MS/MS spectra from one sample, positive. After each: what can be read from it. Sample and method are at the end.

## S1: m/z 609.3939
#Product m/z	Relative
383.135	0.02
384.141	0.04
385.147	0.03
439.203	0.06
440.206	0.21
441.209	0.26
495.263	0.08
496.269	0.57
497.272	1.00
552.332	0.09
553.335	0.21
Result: Best ion formula, uncertain: C38H56O4P+. What was isolated is the M+2 isotope of that ion. Eluted at 21.0 min.

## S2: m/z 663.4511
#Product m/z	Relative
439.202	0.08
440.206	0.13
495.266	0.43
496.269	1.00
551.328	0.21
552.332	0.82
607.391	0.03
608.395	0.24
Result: [M+H]+ of C42H63O4P, probably Tris(2,4-di-tert-butylphenyl)phosphate, CC(C)(C)c1ccc(OP(=O)(Oc2ccc(C(C)(C)C)cc2C(C)(C)C)Oc2ccc(C(C)(C)C)cc2C(C)(C)C)c(C(C)(C)C)c1. Eluted at 21.0 min.

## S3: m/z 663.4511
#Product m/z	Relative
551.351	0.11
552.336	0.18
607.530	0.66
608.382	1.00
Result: The ion is C42H64O4P+. A better scan would help confirm this. Some main peaks are unassigned, so the spectrum may be mixed. Eluted at 21.0 min.

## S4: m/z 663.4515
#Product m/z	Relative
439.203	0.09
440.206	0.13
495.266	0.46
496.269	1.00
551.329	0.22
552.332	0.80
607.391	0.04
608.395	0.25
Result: [M+H]+ of C42H63O4P, probably Tris(2,4-di-tert-butylphenyl)phosphate, CC(C)(C)c1ccc(OP(=O)(Oc2ccc(C(C)(C)C)cc2C(C)(C)C)Oc2ccc(C(C)(C)C)cc2C(C)(C)C)c(C(C)(C)C)c1. Eluted at 21.2 min.

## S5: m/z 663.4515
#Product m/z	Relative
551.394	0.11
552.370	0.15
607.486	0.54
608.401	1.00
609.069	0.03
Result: The ion is C42H64O4P+. A better scan would help confirm this. Eluted at 21.2 min.

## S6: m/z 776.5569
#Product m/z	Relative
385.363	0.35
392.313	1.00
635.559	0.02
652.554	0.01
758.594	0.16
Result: Best ion formula, uncertain: C45H79NO7P+. Eluted at 21.3 min.

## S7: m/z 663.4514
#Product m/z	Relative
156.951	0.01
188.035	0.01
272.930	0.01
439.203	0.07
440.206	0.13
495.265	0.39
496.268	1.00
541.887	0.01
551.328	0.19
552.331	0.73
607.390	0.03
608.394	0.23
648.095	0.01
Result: [M+H]+ of C42H63O4P, probably Tris(2,4-di-tert-butylphenyl)phosphate, CC(C)(C)c1ccc(OP(=O)(Oc2ccc(C(C)(C)C)cc2C(C)(C)C)Oc2ccc(C(C)(C)C)cc2C(C)(C)C)c(C(C)(C)C)c1. Eluted at 21.3 min.

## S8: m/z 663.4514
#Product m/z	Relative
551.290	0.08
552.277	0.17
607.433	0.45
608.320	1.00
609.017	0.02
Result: The ion is C42H64O4P+. A better scan would help confirm this. Some main peaks are unassigned, so the spectrum may be mixed. Eluted at 21.3 min.

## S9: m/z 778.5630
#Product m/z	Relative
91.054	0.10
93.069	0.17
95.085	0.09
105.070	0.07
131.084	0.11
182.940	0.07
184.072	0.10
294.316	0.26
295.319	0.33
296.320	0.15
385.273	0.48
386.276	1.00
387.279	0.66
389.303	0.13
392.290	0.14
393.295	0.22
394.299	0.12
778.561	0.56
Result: Best ion formula, uncertain: C45H79NO7P+. What was isolated is the M+2 isotope of that ion. Estimated probability 0.70. Eluted at 21.3 min.

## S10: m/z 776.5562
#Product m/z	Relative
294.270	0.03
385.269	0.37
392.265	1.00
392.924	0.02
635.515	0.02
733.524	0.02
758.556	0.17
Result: Best ion formula, uncertain: C45H79NO7P+. Eluted at 21.4 min.

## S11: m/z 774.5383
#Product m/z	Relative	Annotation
95.085	0.04
120.966	0.25
125.000	0.04
145.998	0.06	C2H6NNaO3P+
164.008	0.31	C2H8NNaO4P+
184.073	1.00
185.077	0.23
186.078	0.08
307.299	0.14	C21H39O+
414.274	0.04
445.269	0.05
463.222	0.21	C23H37NaO6P+
611.540	0.05
633.522	0.35
634.526	0.05
651.532	0.05
731.499	0.34	C41H73NaO7P+ (C2H5N lost)
732.502	0.05
Result: Best ion formula, uncertain: C43H78NNaO7P+. Likely class: Glycerophospholipids. A better scan would help confirm this. Estimated probability 0.76. Eluted at 21.7 min.

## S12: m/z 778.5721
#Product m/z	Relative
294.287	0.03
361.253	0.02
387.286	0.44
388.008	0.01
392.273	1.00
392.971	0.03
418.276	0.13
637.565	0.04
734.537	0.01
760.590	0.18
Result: The ion is C45H81NO7P+. A better scan would help confirm this. Eluted at 21.8 min.

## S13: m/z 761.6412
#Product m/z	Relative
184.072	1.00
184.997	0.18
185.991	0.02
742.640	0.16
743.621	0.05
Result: Best ion formula, uncertain: C43H88N2O6P+. What was isolated is the M+2 isotope of that ion. Eluted at 21.8 min.

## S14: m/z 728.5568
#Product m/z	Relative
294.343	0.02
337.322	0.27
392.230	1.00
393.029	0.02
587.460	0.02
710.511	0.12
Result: Best ion formula, uncertain: C41H79NO7P+. A better scan would help confirm this. Estimated probability 0.84. Eluted at 21.9 min.

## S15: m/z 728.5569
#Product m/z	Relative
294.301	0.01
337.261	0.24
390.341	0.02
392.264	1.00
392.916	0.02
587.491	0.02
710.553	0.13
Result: Best ion formula, uncertain: C41H79NO7P+. A better scan would help confirm this. Eluted at 22.0 min.

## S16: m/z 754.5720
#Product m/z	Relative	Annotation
294.292	0.02
363.278	0.34	C22H37NO3+•
392.272	1.00
392.975	0.03
486.273	0.02
613.540	0.05
736.565	0.14	C43H79NO6P+ (H2O lost)
Result: Ion C43H81NO7P+, likely [M+H]+ of C43H80NO7P; structure open. Likely class: Glycerophospholipids. A better scan would help confirm this. Estimated probability 0.75. Eluted at 22.2 min.

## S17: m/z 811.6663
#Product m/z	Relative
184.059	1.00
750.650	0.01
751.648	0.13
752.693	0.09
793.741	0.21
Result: Best ion formula, uncertain: C47H92N2O6P+. Eluted at 22.3 min.

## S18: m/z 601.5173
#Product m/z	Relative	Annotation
93.070	0.05	C7H9+
95.085	0.25	C7H11+
97.101	0.08	C7H13+
107.085	0.06	C8H11+
109.101	0.19	C8H13+
121.101	0.14	C9H13+
123.117	0.11	C9H15+
135.117	0.13	C10H15+
137.133	0.07	C10H17+
149.133	0.09	C11H17+
163.148	0.06	C12H19+
245.227	0.05	C18H29+
263.237	0.16	C18H31O+
265.253	0.09	C18H33O+
527.483	0.11	C36H63O2+ (C3H6O2 lost)
545.493	0.16	C36H65O3+ (C3H4O lost)
546.497	0.05
601.519	1.00	precursor
Result: Best ion formula, uncertain: C39H69O4+. Estimated probability 0.85. Eluted at 22.3 min.

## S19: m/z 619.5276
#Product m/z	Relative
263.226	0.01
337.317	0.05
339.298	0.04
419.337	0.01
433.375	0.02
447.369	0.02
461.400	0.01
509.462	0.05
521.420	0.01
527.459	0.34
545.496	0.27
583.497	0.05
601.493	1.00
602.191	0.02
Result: The ion is C39H71O5+. A better scan would help confirm this. Some main peaks are unassigned, so the spectrum may be mixed. Eluted at 22.3 min.

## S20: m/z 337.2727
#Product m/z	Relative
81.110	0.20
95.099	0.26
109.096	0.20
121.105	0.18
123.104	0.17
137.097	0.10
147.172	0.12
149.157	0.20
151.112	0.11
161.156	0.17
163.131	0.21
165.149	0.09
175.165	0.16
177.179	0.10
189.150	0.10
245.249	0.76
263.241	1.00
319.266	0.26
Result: Best ion formula, uncertain: C21H37O3+. Some main peaks are unassigned, so the spectrum may be mixed. Eluted at 22.3 min.

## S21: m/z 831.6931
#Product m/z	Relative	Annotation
125.000	0.03
184.073	1.00	C5H15NO4P+
185.076	0.02
Result: Ion C47H96N2O7P+, likely [M+H]+ of C47H95N2O7P; structure open. Estimated probability 0.85. Eluted at 22.3 min.

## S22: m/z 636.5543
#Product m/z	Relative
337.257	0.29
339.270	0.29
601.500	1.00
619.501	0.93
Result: The ion is C39H74NO5+. A better scan would help confirm this. Some main peaks are unassigned, so the spectrum may be mixed. Eluted at 22.4 min.

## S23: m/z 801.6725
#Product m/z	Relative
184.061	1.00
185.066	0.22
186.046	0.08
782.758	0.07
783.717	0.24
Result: Best ion formula, uncertain: C46H92N2O6P+. What was isolated is the M+2 isotope of that ion. Eluted at 22.6 min.

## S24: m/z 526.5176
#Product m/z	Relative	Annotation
255.232	0.04	C16H31O2+
270.279	0.33	C17H36NO+
271.283	0.01
283.263	0.26	C18H35O2+
284.266	0.01
288.290	0.01	C17H38NO2+
298.310	0.05	C19H40NO+
526.519	1.00	precursor
Result: The ion is C33H68NO3+. A better scan would help confirm this. Estimated probability 0.97. Eluted at 22.7 min.

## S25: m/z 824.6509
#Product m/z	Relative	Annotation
184.038	1.00	C11H6NO2+
184.953	0.02
538.403	0.02
641.608	0.01
763.589	0.02
764.614	0.13
765.586	0.11
766.556	0.01
Result: Ion C48H91NO7P+, likely [M+H]+ of C48H90NO7P; structure open. A better scan would help confirm this. Estimated probability 0.90. Eluted at 22.7 min.

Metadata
Organism or sample type: Homo sapiens
Extract: modified Folch chloroform/methanol
Material: plasma
Method: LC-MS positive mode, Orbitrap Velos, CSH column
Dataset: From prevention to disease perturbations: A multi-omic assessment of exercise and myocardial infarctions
